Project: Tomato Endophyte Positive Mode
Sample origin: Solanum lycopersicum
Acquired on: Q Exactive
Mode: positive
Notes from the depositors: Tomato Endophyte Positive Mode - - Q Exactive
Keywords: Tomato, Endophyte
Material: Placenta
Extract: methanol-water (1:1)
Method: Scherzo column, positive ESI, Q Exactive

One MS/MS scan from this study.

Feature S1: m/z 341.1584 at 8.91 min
strong (>30%): 167.068 [C7H12NaO3+] 341.157 [C15H26NaO7+ (precursor)]
medium (5-30%): 137.060 [C8H9O2+] 163.076 [C10H11O2+]
weak (<5%): 76.022 79.054 [C6H7+] 81.070 [C6H9+] 85.029 [C4H5O2+] 91.055 [C7H7+] 93.070 [C7H9+] 95.049 [C6H7O+] 95.086 [C7H11+] 100.022 102.037 102.055 105.070 [C8H9+] 107.086 [C8H11+] 125.023 [C6H5O3+] 127.039 [C6H7O3+] 131.049 [C9H7O+] 139.039 [C7H7O3+] 162.022 163.039 [C9H7O3+] 179.048 183.062 [C7H12NaO4+] 197.079 [C8H14NaO4+] 197.115 [C9H18NaO3+] 203.049 204.069 205.065 209.079 [C9H14NaO4+] 249.112 [C14H17O4+ loss of CH9NaO3] 257.026 267.121 [C12H20NaO5+ loss of C3H6O2] 323.146 [C15H24NaO6+ loss of H2O] 323.184
ID: Best ion formula, uncertain: C15H26NaO7+. This scan alone may not settle the call.
